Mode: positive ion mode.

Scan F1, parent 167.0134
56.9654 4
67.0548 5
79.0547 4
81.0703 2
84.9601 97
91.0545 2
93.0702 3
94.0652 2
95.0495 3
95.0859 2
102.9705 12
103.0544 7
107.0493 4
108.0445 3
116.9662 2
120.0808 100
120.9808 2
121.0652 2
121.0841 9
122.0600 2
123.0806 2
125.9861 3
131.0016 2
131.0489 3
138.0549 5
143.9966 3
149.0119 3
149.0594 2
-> Probably not a sample metabolite as such: calcium adduct ion, CaC5H7N2O2+. This scan alone may not settle the call. Estimated probability 0.72. RT 2.1 min.

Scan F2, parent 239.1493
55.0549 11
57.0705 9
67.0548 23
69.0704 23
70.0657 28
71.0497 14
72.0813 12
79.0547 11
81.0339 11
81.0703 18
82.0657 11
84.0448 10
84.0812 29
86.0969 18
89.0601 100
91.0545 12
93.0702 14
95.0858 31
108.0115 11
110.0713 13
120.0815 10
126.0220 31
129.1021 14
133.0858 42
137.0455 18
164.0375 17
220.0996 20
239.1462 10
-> Low-mass fragments fit 120.0815 C8H10N+, 110.0713 C5H8N3+, 89.0601 C4H9O2+, 86.0969 C5H12N+, 84.0812 C5H10N+, 84.0448 C4H6NO+, 82.0657 C5H8N+, 72.0813 C4H10N+, 70.0657 C4H8N+, 57.0705 C4H9+. Possible markers: 89.0601 (polyethylene glycol unit), 86.0969 (leucine or isoleucine immonium), 84.0812 (lysine or pipecolate immonium). RT 2.1 min.

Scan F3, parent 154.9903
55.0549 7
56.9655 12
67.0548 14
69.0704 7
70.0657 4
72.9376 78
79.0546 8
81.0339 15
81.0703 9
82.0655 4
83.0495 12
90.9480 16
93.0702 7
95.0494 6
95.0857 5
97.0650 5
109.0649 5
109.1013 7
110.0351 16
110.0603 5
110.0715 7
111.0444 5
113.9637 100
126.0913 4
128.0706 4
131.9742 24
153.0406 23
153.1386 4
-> Probably not a sample metabolite as such: iron adduct ion, FeC4H7N2O+. Estimated probability 0.94. RT 2.0 min.

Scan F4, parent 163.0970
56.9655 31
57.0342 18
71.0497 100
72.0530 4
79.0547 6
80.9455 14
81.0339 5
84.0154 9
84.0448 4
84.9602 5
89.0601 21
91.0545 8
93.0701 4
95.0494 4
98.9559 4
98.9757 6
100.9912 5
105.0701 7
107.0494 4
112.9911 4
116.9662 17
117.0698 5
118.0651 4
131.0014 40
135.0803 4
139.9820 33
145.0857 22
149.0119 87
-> Ion C7H15O4+, likely [M+H]+ of C7H14O4; structure open. Much of the strong signal is not assigned to this ion. RT 2.1 min.

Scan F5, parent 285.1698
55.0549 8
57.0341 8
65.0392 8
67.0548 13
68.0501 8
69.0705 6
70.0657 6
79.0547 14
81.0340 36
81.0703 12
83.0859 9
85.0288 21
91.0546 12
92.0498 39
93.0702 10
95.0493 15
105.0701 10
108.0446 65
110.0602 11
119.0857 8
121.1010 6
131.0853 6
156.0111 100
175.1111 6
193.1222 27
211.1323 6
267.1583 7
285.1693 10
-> Composition C15H25O5+; not identified further. Much of the strong signal is not assigned to this ion. RT 2.4 min.

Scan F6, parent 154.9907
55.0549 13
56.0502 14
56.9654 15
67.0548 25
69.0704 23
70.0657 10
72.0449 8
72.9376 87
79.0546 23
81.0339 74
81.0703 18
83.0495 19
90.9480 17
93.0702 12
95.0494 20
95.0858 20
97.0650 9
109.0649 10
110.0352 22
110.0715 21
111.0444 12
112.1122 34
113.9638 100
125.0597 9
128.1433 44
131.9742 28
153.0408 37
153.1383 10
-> Probably not a sample metabolite as such: iron adduct ion, FeC4H7N2O+. Estimated probability 0.94. RT 2.2 min.

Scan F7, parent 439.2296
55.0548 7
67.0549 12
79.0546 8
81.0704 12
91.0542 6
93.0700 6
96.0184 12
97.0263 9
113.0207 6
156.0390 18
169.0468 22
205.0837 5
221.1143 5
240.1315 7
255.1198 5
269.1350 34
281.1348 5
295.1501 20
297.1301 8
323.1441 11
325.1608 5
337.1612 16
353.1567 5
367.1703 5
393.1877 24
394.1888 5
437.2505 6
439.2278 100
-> Low-mass fragments fit 93.0700 C7H9+, 91.0542 C7H7+, 81.0704 C6H9+, 79.0546 C6H7+, 67.0549 C5H7+, 55.0548 C4H7+. Possible markers: 91.0542 (benzyl or tropylium). RT 2.6 min.

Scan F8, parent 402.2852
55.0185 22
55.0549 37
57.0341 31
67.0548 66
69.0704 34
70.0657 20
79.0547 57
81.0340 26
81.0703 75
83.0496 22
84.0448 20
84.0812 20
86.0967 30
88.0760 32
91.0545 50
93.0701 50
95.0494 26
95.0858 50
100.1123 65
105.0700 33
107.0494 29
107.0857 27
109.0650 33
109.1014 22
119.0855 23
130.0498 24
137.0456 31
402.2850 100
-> Ranked ion formulas (unconfirmed): C21H40NO6+ (score 0.90, explains 96%). The first would be C21H39NO6 as [M+H]+. If C21H40NO6+: fragments: 137.0456 C4H9O5+, 130.0498 C5H8NO3+, 119.0855 C9H11+, 109.1014 C8H13+, 109.0650 C7H9O+, 107.0857 C8H11+, 107.0494 C7H7O+, 105.0700 C8H9+, 100.1123 C6H14N+, 95.0858 C7H11+, 95.0494 C6H7O+, 93.0701 C7H9+, 91.0545 C7H7+, 88.0760 C4H10NO+, 86.0967 C5H12N+, 84.0812 C5H10N+, 84.0448 C4H6NO+, 83.0496 C5H7O+, 81.0703 C6H9+, 81.0340 C5H5O+, 79.0547 C6H7+, 70.0657 C4H8N+, 69.0704 C5H9+, 67.0548 C5H7+, 57.0341 C3H5O+, 55.0549 C4H7+, 55.0185 C3H3O+. RT 2.4 min.

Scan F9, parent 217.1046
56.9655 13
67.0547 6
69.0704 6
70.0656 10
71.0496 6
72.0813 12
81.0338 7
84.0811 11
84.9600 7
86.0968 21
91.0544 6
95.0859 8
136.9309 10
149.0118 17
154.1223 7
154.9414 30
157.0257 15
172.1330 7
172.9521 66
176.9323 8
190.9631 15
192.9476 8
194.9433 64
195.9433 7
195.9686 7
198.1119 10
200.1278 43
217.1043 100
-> Reads as inorganic or metal-containing ion. This scan alone may not settle the call. Estimated probability 0.78. RT 2.0 min.

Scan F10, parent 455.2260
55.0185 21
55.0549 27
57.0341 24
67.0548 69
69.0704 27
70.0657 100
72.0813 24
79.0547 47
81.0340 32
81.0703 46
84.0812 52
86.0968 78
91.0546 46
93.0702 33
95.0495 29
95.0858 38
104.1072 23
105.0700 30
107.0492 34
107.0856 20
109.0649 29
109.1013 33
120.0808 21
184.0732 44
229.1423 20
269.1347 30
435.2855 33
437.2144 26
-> Low-mass fragments fit 120.0808 C8H10N+, 109.1013 C8H13+, 109.0649 C7H9O+, 107.0856 C8H11+, 107.0492 C7H7O+, 105.0700 C8H9+, 104.1072 C5H14NO+, 95.0858 C7H11+, 95.0495 C6H7O+, 93.0702 C7H9+, 91.0546 C7H7+, 86.0968 C5H12N+, 84.0812 C5H10N+, 81.0703 C6H9+, 81.0340 C5H5O+, 79.0547 C6H7+, 72.0813 C4H10N+, 70.0657 C4H8N+, 69.0704 C5H9+, 67.0548 C5H7+, 57.0341 C3H5O+, 55.0549 C4H7+, 55.0185 C3H3O+. Possible markers: 120.0808 (phenylalanine immonium), 104.1072 (choline), 91.0546 (benzyl or tropylium). RT 2.4 min.

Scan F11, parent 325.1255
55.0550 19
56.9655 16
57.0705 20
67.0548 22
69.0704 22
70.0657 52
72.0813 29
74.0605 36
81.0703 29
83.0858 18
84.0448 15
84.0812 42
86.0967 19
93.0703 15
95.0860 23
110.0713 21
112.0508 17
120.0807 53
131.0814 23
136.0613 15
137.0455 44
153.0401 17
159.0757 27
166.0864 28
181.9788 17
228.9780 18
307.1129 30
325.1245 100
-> Low-mass fragments fit 131.0814 C5H11N2O2+, 120.0807 C8H10N+, 112.0508 C4H6N3O+, 110.0713 C5H8N3+, 95.0860 C7H11+, 93.0703 C7H9+, 86.0967 C5H12N+, 84.0812 C5H10N+, 84.0448 C4H6NO+, 83.0858 C6H11+, 81.0703 C6H9+, 74.0605 C3H8NO+, 72.0813 C4H10N+, 70.0657 C4H8N+, 69.0704 C5H9+, 67.0548 C5H7+, 57.0705 C4H9+, 55.0550 C4H7+. Possible markers: 120.0807 (phenylalanine immonium), 110.0713 (histidine immonium), 86.0967 (leucine or isoleucine immonium). Ranked ion formulas (unconfirmed): C12H17N6O5+ (score 0.19, explains 91%). RT 1.9 min.

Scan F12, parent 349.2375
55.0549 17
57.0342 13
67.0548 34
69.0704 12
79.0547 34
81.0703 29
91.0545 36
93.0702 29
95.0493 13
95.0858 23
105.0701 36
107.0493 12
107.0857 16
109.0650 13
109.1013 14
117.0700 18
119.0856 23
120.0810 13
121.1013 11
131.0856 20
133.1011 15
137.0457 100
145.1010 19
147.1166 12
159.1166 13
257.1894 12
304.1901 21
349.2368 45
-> Low-mass fragments fit 159.1166 C12H15+, 147.1166 C11H15+, 145.1010 C11H13+, 133.1011 C10H13+, 131.0856 C10H11+, 120.0810 C8H10N+, 119.0856 C9H11+, 117.0700 C9H9+, 109.1013 C8H13+, 109.0650 C7H9O+, 107.0857 C8H11+, 107.0493 C7H7O+, 105.0701 C8H9+, 95.0858 C7H11+, 95.0493 C6H7O+, 93.0702 C7H9+, 91.0545 C7H7+, 81.0703 C6H9+, 79.0547 C6H7+, 69.0704 C5H9+, 67.0548 C5H7+, 57.0342 C3H5O+, 55.0549 C4H7+. Possible markers: 91.0545 (benzyl or tropylium). RT 2.5 min.

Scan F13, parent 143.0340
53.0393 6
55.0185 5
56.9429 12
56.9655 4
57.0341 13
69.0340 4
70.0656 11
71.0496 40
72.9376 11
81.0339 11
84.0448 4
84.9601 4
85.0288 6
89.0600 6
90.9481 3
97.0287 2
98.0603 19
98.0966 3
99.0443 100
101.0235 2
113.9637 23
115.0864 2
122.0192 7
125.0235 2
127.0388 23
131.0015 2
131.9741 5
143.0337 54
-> Mass differences fit CO2 to 99.0443, C3H2O3 to 57.0341. Low-mass fragments fit 99.0443 C5H7O2+, 85.0288 C4H5O2+, 81.0339 C5H5O+, 71.0496 C4H7O+, 57.0341 C3H5O+, 55.0185 C3H3O+, 53.0393 C4H5+. RT 1.9 min.

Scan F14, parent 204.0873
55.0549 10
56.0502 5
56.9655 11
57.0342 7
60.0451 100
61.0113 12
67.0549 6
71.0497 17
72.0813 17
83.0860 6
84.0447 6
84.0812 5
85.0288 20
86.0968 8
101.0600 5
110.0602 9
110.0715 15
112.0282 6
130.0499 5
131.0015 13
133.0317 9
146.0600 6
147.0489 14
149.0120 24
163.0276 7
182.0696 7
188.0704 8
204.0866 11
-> Ion C8H14NO5+, likely [M+H]+ of C8H13NO5; structure open. Estimated probability 0.80. RT 2.1 min.
Assigned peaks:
- 204.0866: precursor
- 130.0499: C5H8NO3+ (C3H6O2 lost)
- 110.0602: C6H8NO+ (C2H6O4 lost)
- 101.0600: C5H9O2+
- 86.0968: C5H12N+
- 85.0288: C4H5O2+
- 84.0812: C5H10N+
- 84.0447: C4H6NO+
- 83.0860: C6H11+
- 72.0813: C4H10N+
- 71.0497: C4H7O+
- 67.0549: C5H7+
- 60.0451: C2H6NO+
- 57.0342: C3H5O+
- 56.0502: C3H6N+
- 55.0549: C4H7+

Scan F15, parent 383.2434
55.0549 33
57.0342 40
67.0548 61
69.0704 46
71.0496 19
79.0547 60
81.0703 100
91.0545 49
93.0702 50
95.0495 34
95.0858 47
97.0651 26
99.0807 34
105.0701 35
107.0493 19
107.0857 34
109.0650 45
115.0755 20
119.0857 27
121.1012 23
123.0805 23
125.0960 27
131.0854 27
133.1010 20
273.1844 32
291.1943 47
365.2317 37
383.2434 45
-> Ranked ion formulas (unconfirmed): C22H31N4O2+ (score 0.53, explains 95%). The first would be C22H30N4O2 as [M+H]+. If C22H31N4O2+: fragment formulas: 133.1010 C10H13+, 131.0854 C10H11+, 125.0960 C8H13O+, 123.0805 C8H11O+, 119.0857 C9H11+, 115.0755 C6H11O2+, 109.0650 C7H9O+, 107.0857 C8H11+, 107.0493 C7H7O+, 105.0701 C8H9+, 99.0807 C6H11O+, 97.0651 C6H9O+, 95.0858 C7H11+, 95.0495 C6H7O+, 93.0702 C7H9+, 91.0545 C7H7+, 81.0703 C6H9+, 79.0547 C6H7+, 71.0496 C4H7O+, 69.0704 C5H9+, 67.0548 C5H7+, 57.0342 C3H5O+, 55.0549 C4H7+. RT 2.4 min.

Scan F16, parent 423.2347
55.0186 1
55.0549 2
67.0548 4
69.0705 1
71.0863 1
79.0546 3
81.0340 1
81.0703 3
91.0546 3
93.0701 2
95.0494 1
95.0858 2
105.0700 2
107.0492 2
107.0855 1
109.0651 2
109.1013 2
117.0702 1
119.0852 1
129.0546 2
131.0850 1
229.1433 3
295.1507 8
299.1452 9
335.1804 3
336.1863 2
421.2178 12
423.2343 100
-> Composition C21H36NaO7+; not identified further. This ion alone may not settle the call. RT 2.6 min.

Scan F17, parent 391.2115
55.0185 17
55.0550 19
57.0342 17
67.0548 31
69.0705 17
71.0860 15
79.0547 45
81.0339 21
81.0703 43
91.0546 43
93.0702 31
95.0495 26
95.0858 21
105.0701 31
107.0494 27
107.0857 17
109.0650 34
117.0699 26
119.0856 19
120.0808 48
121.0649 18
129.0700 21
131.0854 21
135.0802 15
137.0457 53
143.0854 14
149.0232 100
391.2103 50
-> Low-mass fragments fit 143.0854 C11H11+, 131.0854 C10H11+, 129.0700 C10H9+, 121.0649 C8H9O+, 120.0808 C8H10N+, 119.0856 C9H11+, 117.0699 C9H9+, 109.0650 C7H9O+, 107.0857 C8H11+, 107.0494 C7H7O+, 105.0701 C8H9+, 95.0858 C7H11+, 95.0495 C6H7O+, 93.0702 C7H9+, 91.0546 C7H7+, 81.0703 C6H9+, 81.0339 C5H5O+, 79.0547 C6H7+, 71.0860 C5H11+, 69.0705 C5H9+, 67.0548 C5H7+, 57.0342 C3H5O+, 55.0550 C4H7+, 55.0185 C3H3O+. Possible markers: 120.0808 (phenylalanine immonium), 91.0546 (benzyl or tropylium). RT 2.5 min.

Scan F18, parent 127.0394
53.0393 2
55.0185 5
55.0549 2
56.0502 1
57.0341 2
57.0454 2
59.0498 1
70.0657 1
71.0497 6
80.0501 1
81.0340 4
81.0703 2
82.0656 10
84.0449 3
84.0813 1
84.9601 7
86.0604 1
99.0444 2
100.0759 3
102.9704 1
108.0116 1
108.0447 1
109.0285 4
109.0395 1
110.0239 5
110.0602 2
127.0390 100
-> Tentative composition C6H7O3+. RT 2.1 min.

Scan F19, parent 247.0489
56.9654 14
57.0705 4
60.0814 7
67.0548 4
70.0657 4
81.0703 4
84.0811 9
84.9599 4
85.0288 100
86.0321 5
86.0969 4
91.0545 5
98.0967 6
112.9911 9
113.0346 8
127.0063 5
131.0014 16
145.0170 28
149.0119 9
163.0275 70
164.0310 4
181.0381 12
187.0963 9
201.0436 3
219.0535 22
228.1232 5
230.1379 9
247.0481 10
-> Low-mass fragments fit 113.0346 C4H5N2O2+, 98.0967 C6H12N+, 91.0545 C7H7+, 85.0288 C4H5O2+, 84.0811 C5H10N+, 60.0814 C3H10N+. Possible markers: 85.0288 (the acylcarnitine marker). RT 2.0 min.

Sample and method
Species: Mus musculus
MS platform: Q Exactive Plus
Health: healthy
Time: 17 days after infection
Material: oesophagus
Treatment: uninfected, no treatment
Method: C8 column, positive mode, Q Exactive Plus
Strain: C3H/HeJ
Data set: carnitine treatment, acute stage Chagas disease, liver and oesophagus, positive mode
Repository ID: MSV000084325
